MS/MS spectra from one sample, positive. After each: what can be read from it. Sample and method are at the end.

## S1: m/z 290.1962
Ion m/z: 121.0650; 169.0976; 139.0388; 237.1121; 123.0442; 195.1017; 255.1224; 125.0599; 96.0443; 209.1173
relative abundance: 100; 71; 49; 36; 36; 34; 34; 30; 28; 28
assignment: C8H9O+ loss of C6H19NO4; -; C7H7O3+ loss of C7H21NO2; -; C7H7O2+ loss of C7H21NO3; C11H15O3+ loss of C3H13NO2; -; C7H9O2+ loss of C7H19NO3; C5H6NO+ loss of C9H22O4; C12H17O3+ loss of C2H11NO2
Result: Ion formula probably C14H28NO5+. A better scan would help confirm this. Observed at 101 s.

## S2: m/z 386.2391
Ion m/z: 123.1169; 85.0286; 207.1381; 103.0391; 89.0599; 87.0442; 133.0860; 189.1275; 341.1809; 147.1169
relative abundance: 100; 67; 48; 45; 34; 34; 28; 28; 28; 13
assignment: C9H15+; C4H5O2+; C13H19O2+ loss of C3H17NO7; C4H7O3+; C4H9O2+; C4H7O2+; C6H13O3+; C13H17O+ loss of C3H19NO8; C14H29O9+ loss of C2H7N; C11H15+
Result: Likely formula C16H32O9 ([M+NH4]+, ion C16H36NO9+). A better scan would help confirm this. Observed at 103 s.

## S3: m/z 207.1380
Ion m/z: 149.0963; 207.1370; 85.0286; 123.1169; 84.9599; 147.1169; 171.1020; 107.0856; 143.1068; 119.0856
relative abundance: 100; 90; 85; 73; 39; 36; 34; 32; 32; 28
assignment: C10H13O+ loss of C3H6O; C13H19O2+ precursor; C4H5O2+ loss of C9H14; C9H15+ loss of C4H4O2; -; C11H15+ loss of C2H4O2; -; C8H11+ loss of C5H8O2; C8H15O2+ loss of C5H4; C9H11+ loss of C4H8O2
Result: Likely formula C13H18O2 ([M+H]+, ion C13H19O2+). Observed at 105 s.

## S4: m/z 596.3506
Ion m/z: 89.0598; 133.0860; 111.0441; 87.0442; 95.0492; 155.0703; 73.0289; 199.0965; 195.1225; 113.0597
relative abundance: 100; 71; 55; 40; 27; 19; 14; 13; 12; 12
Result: Fragments with one fitting formula: 89.0598 C4H9O2+, 87.0442 C4H7O2+, 73.0289 C3H5O2+. No formula scored well. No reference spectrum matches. Observed at 105 s.

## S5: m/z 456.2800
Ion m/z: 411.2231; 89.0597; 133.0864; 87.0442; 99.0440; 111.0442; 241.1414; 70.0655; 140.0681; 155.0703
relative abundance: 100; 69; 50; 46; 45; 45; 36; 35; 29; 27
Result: Mass differences fit C2H7N to 411.2231. Fragments with one fitting formula: 133.0864 C6H13O3+, 89.0597 C4H9O2+, 87.0442 C4H7O2+, 70.0655 C4H8N+. No formula scored well. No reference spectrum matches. Observed at 107 s.

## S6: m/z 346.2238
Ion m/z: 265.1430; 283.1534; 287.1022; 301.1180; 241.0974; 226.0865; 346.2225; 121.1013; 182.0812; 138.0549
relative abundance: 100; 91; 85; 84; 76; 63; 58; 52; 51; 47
assignment: C15H21O4+ loss of C2H11NO2; C15H23O5+ loss of C2H9NO; -; -; -; -; C17H32NO6+ precursor; C9H13+; C9H12NO3+ loss of C8H20O3; -
Result: Ion formula probably C17H32NO6+. A better scan would help confirm this. Observed at 107 s.

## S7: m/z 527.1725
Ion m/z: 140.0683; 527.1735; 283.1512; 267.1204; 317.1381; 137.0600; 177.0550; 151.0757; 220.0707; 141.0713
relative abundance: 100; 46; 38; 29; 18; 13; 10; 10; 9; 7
assignment: -; C22H32NaO13+ precursor; C13H24NaO5+; C12H20NaO5+; -; C8H9O2+; C10H9O3+; C9H11O2+; -; -
Result: Ion formula probably C22H32NaO13+. Observed at 107 s.

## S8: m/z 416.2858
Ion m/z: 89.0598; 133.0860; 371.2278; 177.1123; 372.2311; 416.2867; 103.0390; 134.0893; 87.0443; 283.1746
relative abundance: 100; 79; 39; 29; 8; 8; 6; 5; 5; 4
assignment: C4H9O2+; C6H13O3+; C16H35O9+ loss of C2H7N; C8H17O4+; -; C18H42NO9+ precursor; C4H7O3+; -; C4H7O2+; C12H27O7+ loss of C6H15NO2
Result: Likely formula C18H38O9 ([M+NH4]+, ion C18H42NO9+). Observed at 108 s.
Chance of each structure for C18H38O9 [M+NH4]+: 3,6,9,12,15,18,21,24-octaoxahexacosan-1-ol, CCOCCOCCOCCOCCOCCOCCOCCOCCO 41%; none of these 59%

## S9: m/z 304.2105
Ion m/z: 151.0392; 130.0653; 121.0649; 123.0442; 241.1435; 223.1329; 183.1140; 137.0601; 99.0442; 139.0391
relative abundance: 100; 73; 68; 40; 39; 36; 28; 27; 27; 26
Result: Fragments with one fitting formula: 130.0653 C9H8N+. No formula scored well. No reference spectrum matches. Observed at 108 s.

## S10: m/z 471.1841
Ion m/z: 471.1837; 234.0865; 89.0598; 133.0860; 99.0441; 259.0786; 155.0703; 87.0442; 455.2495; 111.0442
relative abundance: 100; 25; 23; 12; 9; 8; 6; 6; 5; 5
assignment: C20H32NaO11+ precursor; C11H15NaO4+•; C4H9O2+; C6H13O3+; C5H7O2+; C9H16NaO7+; C8H11O3+; C4H7O2+; -; C6H7O2+
Result: Likely formula C20H32O11 ([M+Na]+, ion C20H32NaO11+). Observed at 109 s.
Chance of each structure for C20H32O11 [M+Na]+: COc1cc(CCCO)cc(OC)c1OC(CO)COC1OC(CO)C(O)C(O)C1O (in silico) 8%; COc1cc(OC(CO)COC2OC(CO)C(O)C(O)C2O)c(OC)cc1CCCO 6%; none of these 86%

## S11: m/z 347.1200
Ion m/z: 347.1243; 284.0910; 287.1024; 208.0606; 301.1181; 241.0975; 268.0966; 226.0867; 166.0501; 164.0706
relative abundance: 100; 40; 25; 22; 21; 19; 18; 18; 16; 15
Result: No formula scored well. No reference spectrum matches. Observed at 109 s.

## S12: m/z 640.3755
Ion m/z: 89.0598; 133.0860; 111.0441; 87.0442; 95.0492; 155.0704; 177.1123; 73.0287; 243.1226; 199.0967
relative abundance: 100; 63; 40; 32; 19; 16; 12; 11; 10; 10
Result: Fragments with one fitting formula: 89.0598 C4H9O2+, 87.0442 C4H7O2+, 73.0287 C3H5O2+. No formula scored well. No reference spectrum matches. Observed at 109 s.

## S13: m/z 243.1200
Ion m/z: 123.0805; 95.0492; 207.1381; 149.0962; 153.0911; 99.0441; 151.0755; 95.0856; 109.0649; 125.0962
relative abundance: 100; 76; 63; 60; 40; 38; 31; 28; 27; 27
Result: No formula scored well. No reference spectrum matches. Observed at 110 s.

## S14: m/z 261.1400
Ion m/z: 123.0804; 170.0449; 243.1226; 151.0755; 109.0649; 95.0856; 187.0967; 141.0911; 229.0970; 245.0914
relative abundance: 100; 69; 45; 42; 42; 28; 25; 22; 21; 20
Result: Fragments with one fitting formula: 95.0856 C7H11+. No formula scored well. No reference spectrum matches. Observed at 110 s.

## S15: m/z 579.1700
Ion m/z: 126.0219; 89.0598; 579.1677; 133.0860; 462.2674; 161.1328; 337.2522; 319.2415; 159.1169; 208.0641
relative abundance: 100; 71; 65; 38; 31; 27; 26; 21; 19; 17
assignment: -; C4H9O2+; C25H32NaO14+ precursor; C6H13O3+; -; C12H17+; -; -; C12H15+; -
Result: Likely formula C25H32O14 ([M+Na]+, ion C25H32NaO14+). A better scan would help confirm this. Observed at 111 s.

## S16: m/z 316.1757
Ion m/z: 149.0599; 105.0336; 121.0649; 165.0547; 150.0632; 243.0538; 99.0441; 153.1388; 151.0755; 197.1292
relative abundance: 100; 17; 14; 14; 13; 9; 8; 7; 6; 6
assignment: C9H9O2+ loss of C6H17NO4; C7H5O+; C8H9O+ loss of C7H17NO5; C9H9O3+ loss of C6H17NO3; -; -; C5H7O2+; -; C9H11O2+ loss of C6H15NO4; -
Result: Likely formula C15H22O6 ([M+NH4]+, ion C15H26NO6+). A better scan would help confirm this. Observed at 111 s.
Chance of each structure for C15H22O6 [M+NH4]+: 2-[2-[2-(2-hydroxyethoxy)ethoxy]ethoxy]ethyl benzoate, O=C(OCCOCCOCCOCCO)c1ccccc1 44%; none of these 56%

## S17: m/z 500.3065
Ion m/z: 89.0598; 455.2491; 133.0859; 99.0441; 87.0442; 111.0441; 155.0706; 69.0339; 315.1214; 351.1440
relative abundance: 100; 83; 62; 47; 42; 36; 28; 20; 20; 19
assignment: C4H9O2+; C20H39O11+ loss of C2H7N; C6H13O3+; C5H7O2+; C4H7O2+; C6H7O2+; C8H11O3+; C4H5O+; -; -
Result: Ion formula probably C22H46NO11+. Observed at 112 s.
Chance of each structure for C22H42O11 [M+NH4]+: CCOCCOCCOCCOC1COC2C(OCCOCCOCCOCCO)COC12 (in silico) 12%; none of these 88%

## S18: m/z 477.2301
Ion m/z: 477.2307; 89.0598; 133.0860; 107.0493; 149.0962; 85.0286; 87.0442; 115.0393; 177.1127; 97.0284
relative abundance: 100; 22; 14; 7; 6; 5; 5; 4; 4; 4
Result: Fragments with one fitting formula: 115.0393 C5H7O3+, 89.0598 C4H9O2+, 87.0442 C4H7O2+, 85.0286 C4H5O2+. No formula scored well. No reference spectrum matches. Observed at 112 s.

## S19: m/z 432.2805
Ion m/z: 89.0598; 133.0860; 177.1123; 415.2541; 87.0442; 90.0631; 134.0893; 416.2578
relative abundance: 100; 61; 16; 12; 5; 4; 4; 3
assignment: C4H9O2+ from *CCOCCO; C6H13O3+ from *CCOCCOCCO; C8H17O4+ from *CCOCCOCCOCCO; C18H39O10+ loss of NH3; C4H7O2+; -; -; -
Result: [M+NH4]+ of C18H38O10, probably Nonaethylene glycol, OCCOCCOCCOCCOCCOCCOCCOCCOCCO. Observed at 112 s.
Chance of each structure for C18H38O10 [M+NH4]+: Nonaethylene glycol, OCCOCCOCCOCCOCCOCCOCCOCCOCCO 88%; none of these 12%

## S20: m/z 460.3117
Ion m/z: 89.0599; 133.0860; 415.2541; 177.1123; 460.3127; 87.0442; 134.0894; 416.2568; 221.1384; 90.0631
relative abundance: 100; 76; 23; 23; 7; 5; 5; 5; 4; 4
assignment: C4H9O2+; C6H13O3+; C18H39O10+ loss of C2H7N; C8H17O4+; C20H46NO10+ precursor; C4H7O2+; -; -; C10H21O5+; -
Result: [M+NH4]+ of C20H42O10; best candidate, uncertain: PEG-10EO, CCOCCOCCOCCOCCOCCOCCOCCOCCOCCO. Observed at 112 s.
Chance of each structure for C20H42O10 [M+NH4]+: PEG-10EO, CCOCCOCCOCCOCCOCCOCCOCCOCCOCCO 55%; none of these 45%

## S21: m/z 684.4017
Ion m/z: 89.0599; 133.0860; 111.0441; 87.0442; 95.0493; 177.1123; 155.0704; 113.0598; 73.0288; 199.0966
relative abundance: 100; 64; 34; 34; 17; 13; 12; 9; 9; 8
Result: Fragments with one fitting formula: 89.0599 C4H9O2+, 87.0442 C4H7O2+, 73.0288 C3H5O2+. No formula scored well. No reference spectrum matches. Observed at 113 s.

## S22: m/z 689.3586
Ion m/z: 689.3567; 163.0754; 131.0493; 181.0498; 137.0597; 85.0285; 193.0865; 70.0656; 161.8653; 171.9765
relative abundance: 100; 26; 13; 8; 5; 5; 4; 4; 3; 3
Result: Fragments with one fitting formula: 85.0285 C4H5O2+, 70.0656 C4H8N+. No formula scored well. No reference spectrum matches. Observed at 113 s.

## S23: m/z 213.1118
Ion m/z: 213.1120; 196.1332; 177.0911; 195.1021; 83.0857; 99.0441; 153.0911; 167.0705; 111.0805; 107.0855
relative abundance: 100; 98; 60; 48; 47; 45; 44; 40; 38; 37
assignment: C11H17O4+ precursor; -; C11H13O2+ loss of 2 H2O; C11H15O3+ loss of H2O; C6H11+ loss of C5H6O4; C5H7O2+ loss of C6H10O2; C9H13O2+ loss of C2H4O2; C9H11O3+ loss of C2H6O; C7H11O+ loss of C4H6O3; C8H11+ loss of C3H6O4
Result: Likely formula C11H16O4 ([M+H]+, ion C11H17O4+). Observed at 113 s.

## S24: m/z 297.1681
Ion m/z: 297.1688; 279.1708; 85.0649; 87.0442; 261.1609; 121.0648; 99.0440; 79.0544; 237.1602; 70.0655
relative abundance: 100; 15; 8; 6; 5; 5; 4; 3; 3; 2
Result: Fragments with one fitting formula: 87.0442 C4H7O2+, 79.0544 C6H7+, 70.0655 C4H8N+. No formula scored well. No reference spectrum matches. Observed at 114 s.

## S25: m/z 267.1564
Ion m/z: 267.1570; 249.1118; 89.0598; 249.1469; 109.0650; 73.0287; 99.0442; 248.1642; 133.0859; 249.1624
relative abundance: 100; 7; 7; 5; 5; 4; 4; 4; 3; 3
assignment: C13H24NaO4+ precursor; -; C4H9O2+ loss of C9H15NaO2; C13H22NaO3+ loss of H2O; C7H9O+ loss of C6H15NaO3; C3H5O2+ loss of C10H19NaO2; C5H7O2+ loss of C8H17NaO2; -; C6H13O3+ loss of C7H11NaO; -
Result: Ion formula probably C13H24NaO4+. A better scan would help confirm this. Observed at 114 s.

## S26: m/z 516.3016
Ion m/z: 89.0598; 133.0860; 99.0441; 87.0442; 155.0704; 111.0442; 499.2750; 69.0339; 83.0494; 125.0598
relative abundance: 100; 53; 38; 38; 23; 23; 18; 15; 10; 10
assignment: C4H9O2+; C6H13O3+; C5H7O2+; C4H7O2+; C8H11O3+; C6H7O2+; C22H43O12+ loss of NH3; C4H5O+; C5H7O+; C7H9O2+
Result: Ion formula probably C22H46NO12+. Observed at 115 s.
Chance of each structure for C22H42O12 [M+NH4]+: OCCOCCOCCOCCOC1COC2C(OCCOCCOCCOCCO)COC12 28%; O=C(CCCCC(=O)OCCOCCOCCOCCO)OCCOCCOCCOCCO 6%; OCCOCCOCCOCCOCCOC1COC2C(OCCOCCOCCO)COC12 (in silico) 3%; none of these 63%

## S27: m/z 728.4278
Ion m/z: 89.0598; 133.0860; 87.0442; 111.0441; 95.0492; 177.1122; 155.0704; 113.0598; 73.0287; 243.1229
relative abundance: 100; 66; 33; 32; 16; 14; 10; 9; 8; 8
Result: Fragments with one fitting formula: 89.0598 C4H9O2+, 87.0442 C4H7O2+, 73.0287 C3H5O2+. No formula scored well. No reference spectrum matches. Observed at 115 s.

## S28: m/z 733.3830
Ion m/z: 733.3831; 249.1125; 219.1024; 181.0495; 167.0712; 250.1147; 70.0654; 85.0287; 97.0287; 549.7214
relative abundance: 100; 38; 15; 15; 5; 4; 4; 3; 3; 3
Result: Fragments with one fitting formula: 85.0287 C4H5O2+, 70.0654 C4H8N+. No formula scored well. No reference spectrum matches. Observed at 115 s.

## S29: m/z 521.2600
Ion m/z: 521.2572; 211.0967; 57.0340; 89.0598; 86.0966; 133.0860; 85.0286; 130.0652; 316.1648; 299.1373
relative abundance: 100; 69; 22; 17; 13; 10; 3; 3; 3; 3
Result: Fragments with one fitting formula: 89.0598 C4H9O2+, 86.0966 C5H12N+, 57.0340 C3H5O+. No formula scored well. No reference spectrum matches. Observed at 116 s.

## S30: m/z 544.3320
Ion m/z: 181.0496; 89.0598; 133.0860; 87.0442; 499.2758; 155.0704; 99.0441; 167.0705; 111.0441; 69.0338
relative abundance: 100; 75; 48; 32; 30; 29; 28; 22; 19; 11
assignment: C9H9O4+; C4H9O2+; C6H13O3+; C4H7O2+; C22H43O12+ loss of C2H7N; C8H11O3+; C5H7O2+; C9H11O3+; C6H7O2+; C4H5O+
Result: Ion formula probably C24H50NO12+. Observed at 116 s.

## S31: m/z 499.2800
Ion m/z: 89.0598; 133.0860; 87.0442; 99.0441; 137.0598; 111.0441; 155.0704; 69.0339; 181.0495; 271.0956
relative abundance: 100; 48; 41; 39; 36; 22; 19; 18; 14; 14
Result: Fragments with one fitting formula: 89.0598 C4H9O2+, 87.0442 C4H7O2+, 69.0339 C4H5O+. Formula candidates: C28H39N2O6+ 0.18; C26H44O7P+ 0.14. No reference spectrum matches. Observed at 116 s.

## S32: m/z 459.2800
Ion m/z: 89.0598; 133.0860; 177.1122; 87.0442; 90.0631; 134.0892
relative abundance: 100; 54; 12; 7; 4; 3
assignment: C4H9O2+ from *CCOCCO; C6H13O3+ from *CCOCCOCCO; C8H17O4+ from *CCOCCOCCOCCO; C4H7O2+; -; -
Result: [M+H]+ of C20H42O11, probably decaethylene glycol, OCCOCCOCCOCCOCCOCCOCCOCCOCCOCCO. Likely class: Organooxygen compounds. Observed at 117 s.
Chance of each structure for C20H42O11 [M+H]+: decaethylene glycol, OCCOCCOCCOCCOCCOCCOCCOCCOCCOCCO 78%; none of these 22%

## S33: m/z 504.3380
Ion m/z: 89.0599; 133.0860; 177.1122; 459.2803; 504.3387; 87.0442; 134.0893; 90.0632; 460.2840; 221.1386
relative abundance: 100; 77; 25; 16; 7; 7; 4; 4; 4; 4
assignment: C4H9O2+; C6H13O3+; C8H17O4+; C20H43O11+ loss of C2H7N; C22H50NO11+ precursor; C4H7O2+; -; -; -; -
Result: [M+NH4]+ of C22H46O11; best candidate, uncertain: CCOCCOCCOCCOCCOCCOCCOCCOCCOCCOCCO. Observed at 117 s.
Chance of each structure for C22H46O11 [M+NH4]+: CCOCCOCCOCCOCCOCCOCCOCCOCCOCCOCCO 64%; OCCOCCOCCOCCOCCCCOCCOCCOCCOCCOCCO 3%; none of these 33%

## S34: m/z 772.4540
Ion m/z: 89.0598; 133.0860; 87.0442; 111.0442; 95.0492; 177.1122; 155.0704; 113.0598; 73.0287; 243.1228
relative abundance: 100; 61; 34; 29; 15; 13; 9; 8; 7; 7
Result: Fragments with one fitting formula: 89.0598 C4H9O2+, 87.0442 C4H7O2+, 73.0287 C3H5O2+. No formula scored well. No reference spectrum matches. Observed at 117 s.

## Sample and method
Organism or sample type: Homo sapiens
MS platform: Q Exactive
Extract: ethanol-water (9:1)
Material: feces
Time: day 8
Method: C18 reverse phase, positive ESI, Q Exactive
